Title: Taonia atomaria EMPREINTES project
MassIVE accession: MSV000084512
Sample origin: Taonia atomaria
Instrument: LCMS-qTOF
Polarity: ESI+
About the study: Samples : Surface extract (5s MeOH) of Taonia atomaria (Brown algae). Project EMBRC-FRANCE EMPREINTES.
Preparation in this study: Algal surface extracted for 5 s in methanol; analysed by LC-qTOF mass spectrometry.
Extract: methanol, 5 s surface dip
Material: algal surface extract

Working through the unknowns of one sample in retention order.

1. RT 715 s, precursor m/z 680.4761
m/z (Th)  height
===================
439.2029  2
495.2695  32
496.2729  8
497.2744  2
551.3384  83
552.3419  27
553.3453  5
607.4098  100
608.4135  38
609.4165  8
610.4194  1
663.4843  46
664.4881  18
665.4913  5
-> Ion formula probably C42H67NO4P+. This scan alone may not settle the call.

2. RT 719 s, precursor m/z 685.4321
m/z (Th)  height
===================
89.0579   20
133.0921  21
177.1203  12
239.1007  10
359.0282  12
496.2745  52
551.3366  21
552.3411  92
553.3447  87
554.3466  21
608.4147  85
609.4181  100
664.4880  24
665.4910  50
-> [M+Na]+ of C42H63O4P, probably Tris(2,4-di-tert-butylphenyl)phosphate, CC(C)(C)c1ccc(OP(=O)(Oc2ccc(C(C)(C)C)cc2C(C)(C)C)Oc2ccc(C(C)(C)C)cc2C(C)(C)C)c(C(C)(C)C)c1. This ion alone may not settle the call.

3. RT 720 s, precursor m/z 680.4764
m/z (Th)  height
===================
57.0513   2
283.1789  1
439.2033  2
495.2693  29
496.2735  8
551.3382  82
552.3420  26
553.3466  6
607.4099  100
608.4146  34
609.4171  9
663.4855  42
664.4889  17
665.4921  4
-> Ion formula probably C42H67NO4P+. This scan alone may not settle the call.

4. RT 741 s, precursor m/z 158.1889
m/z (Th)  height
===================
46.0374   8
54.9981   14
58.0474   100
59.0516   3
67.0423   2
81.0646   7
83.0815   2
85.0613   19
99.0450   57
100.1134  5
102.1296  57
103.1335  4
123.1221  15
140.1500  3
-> No annotation.

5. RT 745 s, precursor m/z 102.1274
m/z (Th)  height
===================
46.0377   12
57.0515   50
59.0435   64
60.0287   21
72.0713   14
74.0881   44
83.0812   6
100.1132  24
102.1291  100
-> Ion formula probably C6H16N+. Some main peaks are unassigned, so the spectrum may be mixed.

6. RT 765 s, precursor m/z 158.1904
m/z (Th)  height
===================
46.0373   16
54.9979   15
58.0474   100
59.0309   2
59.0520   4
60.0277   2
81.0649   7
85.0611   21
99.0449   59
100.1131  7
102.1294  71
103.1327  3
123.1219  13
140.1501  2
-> Mass differences fit C4H8 to 102.1294. Low-mass fragments fit 100.1131 C6H14N+.

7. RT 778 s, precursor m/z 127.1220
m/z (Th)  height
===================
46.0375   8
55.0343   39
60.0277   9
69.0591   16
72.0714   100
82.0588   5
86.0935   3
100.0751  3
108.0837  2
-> Ion formula probably C7H15N2+. Some main peaks are unassigned, so the spectrum may be mixed.

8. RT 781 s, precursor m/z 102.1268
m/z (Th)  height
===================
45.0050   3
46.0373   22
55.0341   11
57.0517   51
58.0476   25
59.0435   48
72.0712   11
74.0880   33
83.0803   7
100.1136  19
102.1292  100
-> Ion formula probably C6H16N+. Some main peaks are unassigned, so the spectrum may be mixed.

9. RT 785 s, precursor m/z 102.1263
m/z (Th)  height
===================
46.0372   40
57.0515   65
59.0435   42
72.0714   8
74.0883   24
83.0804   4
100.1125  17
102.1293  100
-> Ion formula probably C6H16N+. Some main peaks are unassigned, so the spectrum may be mixed.

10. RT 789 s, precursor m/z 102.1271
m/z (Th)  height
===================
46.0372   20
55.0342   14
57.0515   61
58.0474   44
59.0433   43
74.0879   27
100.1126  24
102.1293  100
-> Ion formula probably C6H16N+. Some main peaks are unassigned, so the spectrum may be mixed.

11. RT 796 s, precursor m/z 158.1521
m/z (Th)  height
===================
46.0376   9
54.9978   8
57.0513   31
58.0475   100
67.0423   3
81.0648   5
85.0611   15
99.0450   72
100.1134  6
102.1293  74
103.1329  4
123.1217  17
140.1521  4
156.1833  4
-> Low-mass fragments fit 100.1134 C6H14N+.

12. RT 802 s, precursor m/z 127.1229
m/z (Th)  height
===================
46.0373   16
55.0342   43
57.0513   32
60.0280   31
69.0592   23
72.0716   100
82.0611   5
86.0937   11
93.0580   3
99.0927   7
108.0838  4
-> Ion formula probably C7H15N2+. Some main peaks are unassigned, so the spectrum may be mixed.

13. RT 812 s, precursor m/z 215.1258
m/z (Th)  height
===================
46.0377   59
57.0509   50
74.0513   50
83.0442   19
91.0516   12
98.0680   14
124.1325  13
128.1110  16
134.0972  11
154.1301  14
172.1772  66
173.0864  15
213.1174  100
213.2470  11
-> Low-mass fragments fit 134.0972 C9H12N+.

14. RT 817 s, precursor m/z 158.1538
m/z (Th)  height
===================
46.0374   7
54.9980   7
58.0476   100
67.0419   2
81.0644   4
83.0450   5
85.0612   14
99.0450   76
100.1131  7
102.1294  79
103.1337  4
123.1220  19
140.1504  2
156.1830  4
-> Ion formula probably C9H20NO+. This scan alone may not settle the call.

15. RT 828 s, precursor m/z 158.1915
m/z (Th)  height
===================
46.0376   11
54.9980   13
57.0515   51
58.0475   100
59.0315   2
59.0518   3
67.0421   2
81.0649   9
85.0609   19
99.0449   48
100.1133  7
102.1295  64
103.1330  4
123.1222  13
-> Mass differences fit C4H8 to 102.1295. Low-mass fragments fit 100.1133 C6H14N+.

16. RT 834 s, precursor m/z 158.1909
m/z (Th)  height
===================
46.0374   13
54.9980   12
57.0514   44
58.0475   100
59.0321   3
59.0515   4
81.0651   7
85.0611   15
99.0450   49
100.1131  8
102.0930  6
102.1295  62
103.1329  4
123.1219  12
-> Mass differences fit C4H8 to 102.1295. Low-mass fragments fit 100.1131 C6H14N+.

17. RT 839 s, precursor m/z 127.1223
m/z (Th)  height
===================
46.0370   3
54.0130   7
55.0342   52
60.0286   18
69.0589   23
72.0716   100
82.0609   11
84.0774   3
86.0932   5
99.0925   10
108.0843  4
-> Ion formula probably C7H15N2+. Some main peaks are unassigned, so the spectrum may be mixed.

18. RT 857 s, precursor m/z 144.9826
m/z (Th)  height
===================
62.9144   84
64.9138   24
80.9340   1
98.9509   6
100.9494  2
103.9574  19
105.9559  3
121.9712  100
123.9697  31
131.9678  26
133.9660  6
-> Reads as inorganic or metal-containing ion.

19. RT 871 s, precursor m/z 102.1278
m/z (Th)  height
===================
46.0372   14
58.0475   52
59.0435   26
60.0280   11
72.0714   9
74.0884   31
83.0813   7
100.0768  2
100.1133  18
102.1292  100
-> Ion formula probably C6H16N+. This scan alone may not settle the call. Some main peaks are unassigned, so the spectrum may be mixed.

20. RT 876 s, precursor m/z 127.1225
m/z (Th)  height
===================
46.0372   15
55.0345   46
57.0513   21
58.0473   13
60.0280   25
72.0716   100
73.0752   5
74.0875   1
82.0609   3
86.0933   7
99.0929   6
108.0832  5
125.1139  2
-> Ion formula probably C7H15N2+. Some main peaks are unassigned, so the spectrum may be mixed.

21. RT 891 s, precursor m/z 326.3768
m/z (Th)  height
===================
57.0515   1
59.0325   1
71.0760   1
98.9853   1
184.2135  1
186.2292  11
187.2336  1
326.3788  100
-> Ion formula probably C22H48N+. This scan alone may not settle the call.

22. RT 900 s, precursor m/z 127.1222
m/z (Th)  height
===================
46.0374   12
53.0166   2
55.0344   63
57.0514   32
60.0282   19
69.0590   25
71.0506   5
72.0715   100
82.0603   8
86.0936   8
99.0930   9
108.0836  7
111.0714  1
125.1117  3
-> Ion formula probably C7H15N2+. Some main peaks are unassigned, so the spectrum may be mixed.

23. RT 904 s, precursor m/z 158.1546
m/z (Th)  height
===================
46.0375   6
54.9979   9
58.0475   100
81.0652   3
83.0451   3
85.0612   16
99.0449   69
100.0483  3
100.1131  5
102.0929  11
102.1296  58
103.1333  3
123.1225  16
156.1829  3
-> Mass differences fit C4H8 to 102.0929.

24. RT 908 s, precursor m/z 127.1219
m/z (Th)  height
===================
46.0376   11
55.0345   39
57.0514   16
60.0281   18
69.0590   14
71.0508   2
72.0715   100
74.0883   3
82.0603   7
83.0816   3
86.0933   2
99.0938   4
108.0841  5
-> Ion formula probably C7H15N2+. Some main peaks are unassigned, so the spectrum may be mixed.

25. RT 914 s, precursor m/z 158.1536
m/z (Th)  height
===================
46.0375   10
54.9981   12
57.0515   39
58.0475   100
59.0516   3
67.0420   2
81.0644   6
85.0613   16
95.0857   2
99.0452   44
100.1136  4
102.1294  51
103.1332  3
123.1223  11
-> Ion formula probably C9H20NO+. This scan alone may not settle the call. Some main peaks are unassigned, so the spectrum may be mixed.

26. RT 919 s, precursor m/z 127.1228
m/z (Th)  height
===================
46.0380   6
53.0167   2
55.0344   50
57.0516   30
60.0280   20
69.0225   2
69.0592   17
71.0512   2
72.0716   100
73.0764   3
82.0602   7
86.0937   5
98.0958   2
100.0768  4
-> Ion formula probably C7H15N2+. Some main peaks are unassigned, so the spectrum may be mixed.

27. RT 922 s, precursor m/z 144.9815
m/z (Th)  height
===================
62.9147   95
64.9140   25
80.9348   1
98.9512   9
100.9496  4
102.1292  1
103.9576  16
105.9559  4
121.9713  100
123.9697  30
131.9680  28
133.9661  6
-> Reads as inorganic or metal-containing ion.

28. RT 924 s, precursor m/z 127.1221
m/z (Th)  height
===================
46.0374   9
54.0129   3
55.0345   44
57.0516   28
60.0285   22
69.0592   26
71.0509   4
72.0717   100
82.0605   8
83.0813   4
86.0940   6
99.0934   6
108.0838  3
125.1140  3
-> Ion formula probably C7H15N2+. Some main peaks are unassigned, so the spectrum may be mixed.

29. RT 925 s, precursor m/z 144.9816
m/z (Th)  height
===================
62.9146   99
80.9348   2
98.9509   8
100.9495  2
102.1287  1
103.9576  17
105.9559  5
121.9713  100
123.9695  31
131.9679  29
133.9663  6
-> Reads as inorganic or metal-containing ion.

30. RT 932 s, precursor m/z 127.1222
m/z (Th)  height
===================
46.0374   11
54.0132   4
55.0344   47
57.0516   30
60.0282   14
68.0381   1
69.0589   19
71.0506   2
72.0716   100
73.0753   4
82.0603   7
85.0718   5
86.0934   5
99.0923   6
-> Ion formula probably C7H15N2+. Some main peaks are unassigned, so the spectrum may be mixed.

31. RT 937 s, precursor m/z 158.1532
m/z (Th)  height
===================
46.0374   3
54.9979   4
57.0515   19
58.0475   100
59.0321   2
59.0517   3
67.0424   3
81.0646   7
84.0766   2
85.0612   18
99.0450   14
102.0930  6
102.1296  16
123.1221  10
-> Ion formula probably C9H20NO+. This scan alone may not settle the call. Some main peaks are unassigned, so the spectrum may be mixed.
